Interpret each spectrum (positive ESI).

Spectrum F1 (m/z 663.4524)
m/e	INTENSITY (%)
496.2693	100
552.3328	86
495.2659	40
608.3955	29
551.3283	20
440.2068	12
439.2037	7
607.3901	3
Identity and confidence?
[M+H]+ of C42H63O4P, probably Tris(2,4-di-tert-butylphenyl)phosphate, CC(C)(C)c1ccc(OP(=O)(Oc2ccc(C(C)(C)C)cc2C(C)(C)C)Oc2ccc(C(C)(C)C)cc2C(C)(C)C)c(C(C)(C)C)c1. Elutes at 21.0 min.

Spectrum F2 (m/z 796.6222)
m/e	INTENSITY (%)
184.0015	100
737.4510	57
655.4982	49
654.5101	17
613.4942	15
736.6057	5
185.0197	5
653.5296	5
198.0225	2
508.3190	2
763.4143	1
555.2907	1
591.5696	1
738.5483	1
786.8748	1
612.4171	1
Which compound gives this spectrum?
Best ion formula, uncertain: C46H87NO7P+. A better scan would help confirm this. Elutes at 21.1 min.

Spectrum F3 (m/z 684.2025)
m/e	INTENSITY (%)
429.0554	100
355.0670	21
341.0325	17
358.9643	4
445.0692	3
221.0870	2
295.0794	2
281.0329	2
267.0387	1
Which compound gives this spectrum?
Reads as siloxane background ion. A better scan would help confirm this. Elutes at 21.5 min.

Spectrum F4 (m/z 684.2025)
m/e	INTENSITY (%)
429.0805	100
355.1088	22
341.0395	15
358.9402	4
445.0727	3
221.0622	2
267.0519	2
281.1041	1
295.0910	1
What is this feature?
Reads as siloxane background ion. A better scan would help confirm this. Elutes at 21.6 min.

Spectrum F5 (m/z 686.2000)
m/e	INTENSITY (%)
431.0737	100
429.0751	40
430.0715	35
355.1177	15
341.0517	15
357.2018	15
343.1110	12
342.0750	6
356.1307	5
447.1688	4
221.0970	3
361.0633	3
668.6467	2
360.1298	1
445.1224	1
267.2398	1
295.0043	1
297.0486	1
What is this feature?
Reads as siloxane background ion. A better scan would help confirm this. Elutes at 21.6 min.

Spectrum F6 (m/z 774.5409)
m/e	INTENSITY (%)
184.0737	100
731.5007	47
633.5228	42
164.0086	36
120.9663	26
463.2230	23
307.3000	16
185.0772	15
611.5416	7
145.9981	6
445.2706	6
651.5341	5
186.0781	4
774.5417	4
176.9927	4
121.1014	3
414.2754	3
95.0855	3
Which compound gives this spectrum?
Best ion formula, uncertain: C43H78NNaO7P+. Likely class: Glycerophospholipids. A better scan would help confirm this. Elutes at 21.8 min.
Peak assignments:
  145.9981 C2H6NNaO3P+
  164.0086 C2H8NNaO4P+
  307.3000 C21H39O+
  463.2230 C23H37NaO6P+
  611.5416 C41H71O3+
  731.5007 C41H73NaO7P+
  774.5417 precursor

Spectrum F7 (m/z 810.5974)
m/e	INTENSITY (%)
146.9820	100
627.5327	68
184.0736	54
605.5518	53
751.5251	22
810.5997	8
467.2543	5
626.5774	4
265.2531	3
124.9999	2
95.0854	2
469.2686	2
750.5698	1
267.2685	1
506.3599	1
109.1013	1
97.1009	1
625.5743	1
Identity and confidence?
The ion is C44H86NNaO8P+. A better scan would help confirm this. Elutes at 21.9 min.
Peak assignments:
  146.9820 C2H5NaO4P+
  467.2543 C23H41NaO6P+
  605.5518 C39H73O4+
  751.5251 C41H77NaO8P+
  810.5997 precursor

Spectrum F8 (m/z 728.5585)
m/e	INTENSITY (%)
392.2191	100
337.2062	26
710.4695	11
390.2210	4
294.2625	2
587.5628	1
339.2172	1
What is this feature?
C41H79NO7P+; most likely C41H78NO7P as [M+H]+. No structure assigned. Likely class: Glycerophospholipids. A better scan would help confirm this. Elutes at 22.0 min.
Peak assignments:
  392.2191 C18H35NO6P+

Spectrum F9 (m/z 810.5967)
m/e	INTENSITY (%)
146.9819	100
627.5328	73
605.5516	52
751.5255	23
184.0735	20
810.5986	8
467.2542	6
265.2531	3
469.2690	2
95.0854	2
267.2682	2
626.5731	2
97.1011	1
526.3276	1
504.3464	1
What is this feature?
The ion is C44H86NNaO8P+. A better scan would help confirm this. Elutes at 22.1 min.
Peak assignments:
  146.9819 C2H5NaO4P+
  467.2542 C23H41NaO6P+
  605.5516 C39H73O4+
  751.5255 C41H77NaO8P+
  810.5986 precursor

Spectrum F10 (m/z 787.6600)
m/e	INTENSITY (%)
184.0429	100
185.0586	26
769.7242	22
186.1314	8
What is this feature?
Best ion formula, uncertain: C45H90N2O6P+. The selected precursor is its M+2 isotope peak. Elutes at 22.2 min.

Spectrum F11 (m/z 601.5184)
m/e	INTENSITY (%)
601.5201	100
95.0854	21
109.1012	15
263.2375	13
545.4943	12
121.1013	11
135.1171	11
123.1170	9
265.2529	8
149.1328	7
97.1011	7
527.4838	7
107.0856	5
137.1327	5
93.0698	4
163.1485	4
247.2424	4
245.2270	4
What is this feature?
Best ion formula, uncertain: C39H69O4+. Elutes at 22.4 min.
Peak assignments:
  93.0698 C7H9+
  95.0854 C7H11+
  97.1011 C7H13+
  107.0856 C8H11+
  109.1012 C8H13+
  121.1013 C9H13+
  123.1170 C9H15+
  135.1171 C10H15+
  137.1327 C10H17+
  149.1328 C11H17+
  163.1485 C12H19+
  245.2270 C18H29+
  247.2424 C18H31+
  263.2375 C18H31O+
  265.2529 C18H33O+
  527.4838 C36H63O2+
  545.4943 C36H65O3+
  601.5201 precursor

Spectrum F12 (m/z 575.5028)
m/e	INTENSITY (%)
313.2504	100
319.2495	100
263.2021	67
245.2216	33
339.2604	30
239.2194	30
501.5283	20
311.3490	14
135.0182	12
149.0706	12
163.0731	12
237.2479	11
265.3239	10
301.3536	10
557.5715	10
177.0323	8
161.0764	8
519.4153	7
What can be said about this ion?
Best ion formula, uncertain: C37H67O4+. A better scan would help confirm this. Some main peaks are unassigned, so the spectrum may be mixed. Elutes at 22.4 min.

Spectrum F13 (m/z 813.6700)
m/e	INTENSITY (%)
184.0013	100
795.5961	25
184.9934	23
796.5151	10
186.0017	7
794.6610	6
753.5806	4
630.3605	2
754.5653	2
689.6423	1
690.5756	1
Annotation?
A weak lead: SM 42:3;O2, C47H91N2O6P, [M+H]+. The selected precursor is its M+2 isotope peak. Elutes at 22.4 min.

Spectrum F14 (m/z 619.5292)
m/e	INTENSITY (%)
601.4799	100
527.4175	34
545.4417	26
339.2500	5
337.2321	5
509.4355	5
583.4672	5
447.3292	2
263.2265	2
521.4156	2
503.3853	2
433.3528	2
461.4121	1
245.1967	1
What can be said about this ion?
The ion is C39H71O5+. A better scan would help confirm this. Some main peaks are unassigned, so the spectrum may be mixed. Elutes at 22.4 min.

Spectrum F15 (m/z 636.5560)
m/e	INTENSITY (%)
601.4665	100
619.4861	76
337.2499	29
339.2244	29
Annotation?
The ion is C39H74NO5+. A better scan would help confirm this. Some main peaks are unassigned, so the spectrum may be mixed. Elutes at 22.5 min.

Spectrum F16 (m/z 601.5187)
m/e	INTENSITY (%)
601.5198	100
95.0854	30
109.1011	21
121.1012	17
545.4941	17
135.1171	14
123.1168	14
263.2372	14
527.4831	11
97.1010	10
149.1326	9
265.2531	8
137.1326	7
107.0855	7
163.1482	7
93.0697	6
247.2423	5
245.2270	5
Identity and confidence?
C39H69O4+; most likely C39H70O5 as [M+H-H2O]+. No structure assigned. Elutes at 22.5 min.
Peak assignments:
  93.0697 C7H9+
  95.0854 C7H11+
  97.1010 C7H13+
  107.0855 C8H11+
  109.1011 C8H13+
  121.1012 C9H13+
  123.1168 C9H15+
  135.1171 C10H15+
  137.1326 C10H17+
  149.1326 C11H17+
  163.1482 C12H19+
  245.2270 C18H29+
  247.2423 C18H31+
  263.2372 C18H31O+
  265.2531 C18H33O+
  527.4831 C36H63O2+
  545.4941 C36H65O3+
  601.5198 precursor

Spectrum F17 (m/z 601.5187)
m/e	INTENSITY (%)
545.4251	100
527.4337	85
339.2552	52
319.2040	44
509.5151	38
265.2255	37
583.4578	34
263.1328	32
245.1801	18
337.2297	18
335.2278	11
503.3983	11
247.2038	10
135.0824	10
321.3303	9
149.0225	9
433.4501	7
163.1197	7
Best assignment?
Best ion formula, uncertain: C39H69O4+. A better scan would help confirm this. Some main peaks are unassigned, so the spectrum may be mixed. Elutes at 22.5 min.

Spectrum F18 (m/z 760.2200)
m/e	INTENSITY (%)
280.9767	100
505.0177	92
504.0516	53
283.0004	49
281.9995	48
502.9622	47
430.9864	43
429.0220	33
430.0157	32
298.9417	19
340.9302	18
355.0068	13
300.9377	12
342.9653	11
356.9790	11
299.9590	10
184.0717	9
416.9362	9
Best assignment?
Reads as siloxane background ion. A better scan would help confirm this. Elutes at 22.6 min.

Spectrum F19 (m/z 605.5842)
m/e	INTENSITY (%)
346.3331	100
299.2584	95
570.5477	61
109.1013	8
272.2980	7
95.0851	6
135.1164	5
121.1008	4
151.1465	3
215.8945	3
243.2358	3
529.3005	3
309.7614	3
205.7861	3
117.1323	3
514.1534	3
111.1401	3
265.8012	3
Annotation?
Losses from the precursor: H2O + NH3 to 570.5477. Small ions: 109.1013 C8H13+, 95.0851 C7H11+. Elutes at 22.6 min.

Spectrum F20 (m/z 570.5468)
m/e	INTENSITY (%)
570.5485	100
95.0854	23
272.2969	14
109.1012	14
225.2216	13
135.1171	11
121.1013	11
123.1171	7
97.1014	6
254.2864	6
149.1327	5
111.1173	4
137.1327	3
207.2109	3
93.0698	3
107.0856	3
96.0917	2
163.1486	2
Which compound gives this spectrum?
Small ions: 163.1486 C12H19+, 149.1327 C11H17+, 137.1327 C10H17+, 135.1171 C10H15+, 123.1171 C9H15+, 121.1013 C9H13+, 111.1173 C8H15+, 109.1012 C8H13+, 107.0856 C8H11+, 97.1014 C7H13+, 95.0854 C7H11+, 93.0698 C7H9+. Elutes at 22.6 min.

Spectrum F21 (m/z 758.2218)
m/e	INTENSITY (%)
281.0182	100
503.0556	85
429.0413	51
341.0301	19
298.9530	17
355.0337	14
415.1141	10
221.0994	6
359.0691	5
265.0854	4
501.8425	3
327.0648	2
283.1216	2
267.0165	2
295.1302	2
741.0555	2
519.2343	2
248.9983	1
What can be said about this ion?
Reads as siloxane background ion. A better scan would help confirm this. Elutes at 22.7 min.

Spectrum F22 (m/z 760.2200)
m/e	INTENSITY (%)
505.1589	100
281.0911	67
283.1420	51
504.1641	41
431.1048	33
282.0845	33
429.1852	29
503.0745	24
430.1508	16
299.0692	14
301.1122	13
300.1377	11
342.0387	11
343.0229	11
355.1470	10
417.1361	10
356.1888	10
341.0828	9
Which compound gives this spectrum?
Reads as siloxane background ion. A better scan would help confirm this. Elutes at 22.7 min.

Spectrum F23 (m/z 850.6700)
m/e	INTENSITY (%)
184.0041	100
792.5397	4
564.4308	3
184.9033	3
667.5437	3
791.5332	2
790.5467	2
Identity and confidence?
Best ion formula, uncertain: C50H93NO7P+. A better scan would help confirm this. Elutes at 22.8 min.

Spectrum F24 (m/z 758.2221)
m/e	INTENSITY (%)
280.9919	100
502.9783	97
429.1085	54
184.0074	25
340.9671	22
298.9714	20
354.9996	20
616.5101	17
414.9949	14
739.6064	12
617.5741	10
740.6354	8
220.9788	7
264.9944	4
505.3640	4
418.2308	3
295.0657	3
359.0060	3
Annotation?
Reads as siloxane background ion. A better scan would help confirm this. Elutes at 22.9 min.

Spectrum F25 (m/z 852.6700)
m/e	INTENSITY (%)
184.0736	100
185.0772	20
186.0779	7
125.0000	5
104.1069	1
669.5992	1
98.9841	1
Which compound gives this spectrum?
Best ion formula, uncertain: C50H93NO7P+. The selected precursor is its M+2 isotope peak. Elutes at 22.9 min.

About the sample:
Acquired on: LTQ Velos ETD
Study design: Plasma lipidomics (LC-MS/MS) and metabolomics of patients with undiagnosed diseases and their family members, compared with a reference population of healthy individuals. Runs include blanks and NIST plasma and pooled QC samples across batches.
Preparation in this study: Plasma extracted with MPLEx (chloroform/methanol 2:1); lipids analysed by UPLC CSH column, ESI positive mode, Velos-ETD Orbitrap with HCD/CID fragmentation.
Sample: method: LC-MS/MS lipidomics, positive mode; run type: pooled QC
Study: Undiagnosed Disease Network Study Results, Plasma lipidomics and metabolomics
